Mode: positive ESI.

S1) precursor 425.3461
165.0916 100 C10H13O2+
425.3397 17 precursor
205.1232 15 C13H17O2+
166.0956 14
163.1481 7 C12H19+
191.1802 5 C14H23+
149.1324 5 C11H17+
142.1235 4
179.1080 4 C11H15O2+
205.1966 4
109.1010 4
247.2394 3
177.1636 3
135.1164 2
123.1163 2
81.0698 2
What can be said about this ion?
[M+H]+ of C29H44O2; a weak lead is alpha-Tocotrienol, CC(C)=CCCC(C)=CCCC(C)=CCCC1(C)CCc2c(C)c(O)c(C)c(C)c2O1 or something close to it. Class: Prenol lipids. RT 14.3 min.
Possible structures for C29H44O2 [M+H]+ (probability): alpha-Tocotrienol, CC(C)=CCCC(C)=CCCC(C)=CCCC1(C)CCc2c(C)c(O)c(C)c(C)c2O1 (37%); C=C(CCC=C(C)CCC=C(C)CCC=C(C)C)CCc1c(C)c(O)c(C)c(C)c1O (8%); COc1cc2c(c(C)c1C)OC(C)(CCC=C(C)CCC=C(C)CCC=C(C)C)CC2 (4%); other (51%)

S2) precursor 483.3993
424.3335 100
165.0914 42 C10H13O2+
425.3359 39
209.0993 11
208.1032 6
426.3403 6
205.1203 5 C13H17O2+
149.1318 4
409.3957 4
423.3276 3
95.0842 2
205.1948 2
166.0957 2
177.1643 2
What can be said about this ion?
Ion formula probably C31H51N2O2+. Another ion of the same compound would help confirm this. RT 14.4 min.

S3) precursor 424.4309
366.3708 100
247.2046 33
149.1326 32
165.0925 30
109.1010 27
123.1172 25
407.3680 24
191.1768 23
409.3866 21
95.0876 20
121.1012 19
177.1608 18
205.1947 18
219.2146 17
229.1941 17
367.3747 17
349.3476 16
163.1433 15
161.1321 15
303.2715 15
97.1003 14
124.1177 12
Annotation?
Fragments with one fitting formula: 123.1172 C9H15+, 97.1003 C7H13+. RT 14.5 min.

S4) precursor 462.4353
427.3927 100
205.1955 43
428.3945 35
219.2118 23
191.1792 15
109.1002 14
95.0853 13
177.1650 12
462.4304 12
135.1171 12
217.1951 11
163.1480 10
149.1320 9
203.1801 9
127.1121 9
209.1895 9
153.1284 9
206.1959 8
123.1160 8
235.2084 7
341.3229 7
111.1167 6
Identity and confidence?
Fragments with one fitting formula: 135.1171 C10H15+, 111.1167 C8H15+. RT 14.7 min.

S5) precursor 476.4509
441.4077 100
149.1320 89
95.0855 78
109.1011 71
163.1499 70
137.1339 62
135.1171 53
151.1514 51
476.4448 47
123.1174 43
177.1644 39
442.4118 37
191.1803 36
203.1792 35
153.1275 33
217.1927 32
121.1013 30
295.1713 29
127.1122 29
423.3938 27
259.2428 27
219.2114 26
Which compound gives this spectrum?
Formula candidates: C31H58NO2+, score 0.30. Fragments with one fitting formula: 137.1339 C10H17+, 135.1171 C10H15+, 123.1174 C9H15+. RT 14.9 min.

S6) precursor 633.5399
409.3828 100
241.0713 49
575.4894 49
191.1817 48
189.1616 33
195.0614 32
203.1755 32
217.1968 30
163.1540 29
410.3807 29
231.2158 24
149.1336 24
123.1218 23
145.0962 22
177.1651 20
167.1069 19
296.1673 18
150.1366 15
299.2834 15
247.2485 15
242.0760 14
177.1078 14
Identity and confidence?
Fragments with one fitting formula: 163.1540 C6H19N4O+, 149.1336 C11H17+. RT 15.0 min.

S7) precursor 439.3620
165.0919 100 C10H13O2+
205.1233 17 C13H17O2+
166.0952 8
177.1633 6 C13H21+
219.2119 4 C16H27+
123.1164 4 C9H15+
205.1986 4
109.1040 4
179.1093 4
151.1483 4
95.0853 3
233.1571 3
163.1462 2
149.1317 2
137.1340 2
279.1775 2
191.1853 2
383.2972 2
121.1028 2
What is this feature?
Ion formula probably C30H47O2+. This scan alone may not settle the call. RT 15.0 min.

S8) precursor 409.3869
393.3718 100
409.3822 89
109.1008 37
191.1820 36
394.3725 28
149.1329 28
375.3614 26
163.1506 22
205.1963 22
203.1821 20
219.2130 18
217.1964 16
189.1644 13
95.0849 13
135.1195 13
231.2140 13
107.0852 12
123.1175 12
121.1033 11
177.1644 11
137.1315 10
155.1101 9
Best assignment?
Ion formula probably C30H49+. This scan alone may not settle the call. Much of the strong signal is not assigned to this ion. RT 15.1 min.

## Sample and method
Source given for the study: eudicotyledons
Instrument: Maxis II q-TOF
Study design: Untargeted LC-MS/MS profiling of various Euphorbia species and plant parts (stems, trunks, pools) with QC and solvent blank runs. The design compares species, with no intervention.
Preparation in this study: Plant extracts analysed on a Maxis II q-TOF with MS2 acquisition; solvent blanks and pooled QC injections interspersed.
This injection: material: stem
Title: Various plant parts
MassIVE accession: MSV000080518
